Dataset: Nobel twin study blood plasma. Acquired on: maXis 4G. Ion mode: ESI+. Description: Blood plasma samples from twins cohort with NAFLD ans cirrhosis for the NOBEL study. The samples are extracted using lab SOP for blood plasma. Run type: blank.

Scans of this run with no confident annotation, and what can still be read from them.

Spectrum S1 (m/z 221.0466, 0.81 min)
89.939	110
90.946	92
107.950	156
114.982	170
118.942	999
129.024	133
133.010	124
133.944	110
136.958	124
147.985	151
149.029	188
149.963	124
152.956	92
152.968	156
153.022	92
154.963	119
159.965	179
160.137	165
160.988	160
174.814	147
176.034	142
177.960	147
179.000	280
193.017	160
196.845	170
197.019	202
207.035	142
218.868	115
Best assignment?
Reads as inorganic or metal-containing ion.

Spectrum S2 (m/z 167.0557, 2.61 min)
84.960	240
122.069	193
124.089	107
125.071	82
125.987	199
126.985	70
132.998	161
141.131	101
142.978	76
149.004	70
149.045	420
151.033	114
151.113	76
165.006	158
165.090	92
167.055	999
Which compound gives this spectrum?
Mass differences fit H2O to 149.045.

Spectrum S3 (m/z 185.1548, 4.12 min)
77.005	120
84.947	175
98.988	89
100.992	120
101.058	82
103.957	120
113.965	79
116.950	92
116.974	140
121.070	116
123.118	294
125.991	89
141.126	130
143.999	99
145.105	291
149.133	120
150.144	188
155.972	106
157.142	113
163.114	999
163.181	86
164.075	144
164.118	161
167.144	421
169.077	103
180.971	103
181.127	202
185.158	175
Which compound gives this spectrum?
Ion formula probably C11H21O2+. This scan alone may not settle the call. Some main peaks are unassigned, so the spectrum may be mixed.

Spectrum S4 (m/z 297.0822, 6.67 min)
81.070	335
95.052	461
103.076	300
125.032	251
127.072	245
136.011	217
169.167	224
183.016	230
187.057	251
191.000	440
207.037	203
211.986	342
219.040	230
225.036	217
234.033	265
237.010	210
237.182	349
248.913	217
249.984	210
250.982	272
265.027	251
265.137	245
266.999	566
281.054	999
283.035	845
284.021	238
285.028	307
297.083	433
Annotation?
Unknown.

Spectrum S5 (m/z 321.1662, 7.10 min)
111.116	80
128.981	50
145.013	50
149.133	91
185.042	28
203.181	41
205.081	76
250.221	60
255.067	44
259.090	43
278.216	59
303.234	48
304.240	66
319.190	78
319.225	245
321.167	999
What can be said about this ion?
Unknown.

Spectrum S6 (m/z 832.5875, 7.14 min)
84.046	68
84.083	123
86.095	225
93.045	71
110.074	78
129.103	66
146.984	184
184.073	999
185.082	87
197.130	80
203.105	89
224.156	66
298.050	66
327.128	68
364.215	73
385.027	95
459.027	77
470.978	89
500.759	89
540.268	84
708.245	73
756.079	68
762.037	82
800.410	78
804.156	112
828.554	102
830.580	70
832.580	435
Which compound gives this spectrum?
Probably PC 40:7, C48H82NO8P, as [M+H]+.
Assigned peaks: 832.580 precursor; 197.130 C8H22O3P+; 146.984 C4H4O4P+

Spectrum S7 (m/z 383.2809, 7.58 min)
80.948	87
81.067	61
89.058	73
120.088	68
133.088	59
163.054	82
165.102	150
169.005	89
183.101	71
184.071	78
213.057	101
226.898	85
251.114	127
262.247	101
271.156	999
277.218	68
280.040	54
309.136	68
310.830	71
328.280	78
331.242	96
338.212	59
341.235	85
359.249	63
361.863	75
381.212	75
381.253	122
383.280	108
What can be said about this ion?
Ion formula probably C22H39O5+. This scan alone may not settle the call.

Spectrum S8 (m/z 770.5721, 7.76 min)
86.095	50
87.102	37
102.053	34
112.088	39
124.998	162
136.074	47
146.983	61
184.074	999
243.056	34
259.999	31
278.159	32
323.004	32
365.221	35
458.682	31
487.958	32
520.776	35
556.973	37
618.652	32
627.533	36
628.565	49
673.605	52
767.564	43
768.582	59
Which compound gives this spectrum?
Ion formula probably C43H81NO8P+.
Assigned peaks: 628.565 C41H74NO3+; 146.983 C4H4O4P+

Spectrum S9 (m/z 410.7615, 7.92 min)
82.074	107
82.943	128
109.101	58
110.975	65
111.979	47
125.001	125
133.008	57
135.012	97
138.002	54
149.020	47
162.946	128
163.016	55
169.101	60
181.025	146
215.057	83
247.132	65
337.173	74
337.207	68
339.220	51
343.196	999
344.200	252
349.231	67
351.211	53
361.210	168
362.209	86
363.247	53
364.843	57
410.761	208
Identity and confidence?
Unassigned.

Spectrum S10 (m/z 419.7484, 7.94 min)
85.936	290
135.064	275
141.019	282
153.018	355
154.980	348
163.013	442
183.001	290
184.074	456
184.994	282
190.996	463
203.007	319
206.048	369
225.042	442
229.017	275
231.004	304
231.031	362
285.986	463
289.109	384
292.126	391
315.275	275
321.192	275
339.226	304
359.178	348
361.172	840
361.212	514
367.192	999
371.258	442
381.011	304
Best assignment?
Unknown.

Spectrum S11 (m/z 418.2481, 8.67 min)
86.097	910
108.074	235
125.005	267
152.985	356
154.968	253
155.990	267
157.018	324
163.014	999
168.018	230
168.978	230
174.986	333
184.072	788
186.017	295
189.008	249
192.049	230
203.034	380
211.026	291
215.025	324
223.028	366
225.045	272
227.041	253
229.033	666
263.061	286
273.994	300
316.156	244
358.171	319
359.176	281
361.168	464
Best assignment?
Mass differences fit C3H9N to 359.176.

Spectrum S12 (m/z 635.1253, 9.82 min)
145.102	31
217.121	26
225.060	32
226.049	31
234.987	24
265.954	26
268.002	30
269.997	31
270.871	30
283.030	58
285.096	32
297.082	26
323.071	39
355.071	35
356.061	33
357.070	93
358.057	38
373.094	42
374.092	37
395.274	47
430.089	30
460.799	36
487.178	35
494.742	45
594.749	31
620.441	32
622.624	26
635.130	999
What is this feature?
Unknown.

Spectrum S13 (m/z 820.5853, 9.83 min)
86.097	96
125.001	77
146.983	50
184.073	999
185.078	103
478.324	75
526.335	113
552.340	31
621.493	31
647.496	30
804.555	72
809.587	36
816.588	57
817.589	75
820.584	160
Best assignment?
Ion formula probably C47H83NO8P+.
Assigned peaks: 820.584 precursor; 804.555 C46H79NO8P+; 125.001 C2H6O4P+; 86.097 C5H12N+

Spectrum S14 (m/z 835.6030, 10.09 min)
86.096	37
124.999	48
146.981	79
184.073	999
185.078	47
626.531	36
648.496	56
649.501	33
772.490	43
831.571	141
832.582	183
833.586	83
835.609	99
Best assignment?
Probably PC 40:6, C48H84NO8P, as [M+H]+. What was isolated is the M+1 isotope of that ion.

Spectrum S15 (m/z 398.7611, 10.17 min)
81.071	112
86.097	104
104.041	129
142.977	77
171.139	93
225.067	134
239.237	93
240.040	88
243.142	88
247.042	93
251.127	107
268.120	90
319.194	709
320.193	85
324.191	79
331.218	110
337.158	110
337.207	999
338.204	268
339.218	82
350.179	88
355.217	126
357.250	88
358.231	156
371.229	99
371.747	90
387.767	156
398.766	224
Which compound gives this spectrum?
Not annotated.

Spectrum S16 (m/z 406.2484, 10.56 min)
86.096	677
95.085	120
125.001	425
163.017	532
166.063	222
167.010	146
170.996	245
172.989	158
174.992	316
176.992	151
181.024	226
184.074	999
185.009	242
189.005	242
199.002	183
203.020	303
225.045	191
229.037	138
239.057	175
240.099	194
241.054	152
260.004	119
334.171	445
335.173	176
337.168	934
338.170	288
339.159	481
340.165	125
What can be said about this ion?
Unassigned.

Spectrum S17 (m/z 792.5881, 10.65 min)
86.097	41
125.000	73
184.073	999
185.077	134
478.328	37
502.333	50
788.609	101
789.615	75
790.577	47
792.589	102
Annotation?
C46H83NO7P+; most likely C46H82NO7P as [M+H]+. No structure assigned. This scan alone may not settle the call.
Assigned peaks: 792.589 precursor; 125.000 C2H6O4P+; 86.097 C5H12N+

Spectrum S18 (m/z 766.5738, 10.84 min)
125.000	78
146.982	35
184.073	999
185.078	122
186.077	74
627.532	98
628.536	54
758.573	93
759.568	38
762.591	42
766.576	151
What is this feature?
Ion formula probably C44H81NO7P+. Likely class: Glycerophospholipids.
Assigned peaks: 766.576 precursor; 627.532 C41H71O4+; 125.000 C2H6O4P+

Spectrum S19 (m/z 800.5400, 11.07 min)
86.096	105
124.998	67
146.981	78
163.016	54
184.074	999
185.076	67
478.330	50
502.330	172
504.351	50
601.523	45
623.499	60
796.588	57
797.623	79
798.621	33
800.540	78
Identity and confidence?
Ion formula probably C43H79NO10P+.
Assigned peaks: 800.540 precursor; 623.499 C34H72O7P+; 502.330 C26H49NO6P+; 478.330 C24H49NO6P+; 163.016 C5H8O4P+; 86.096 C5H12N+
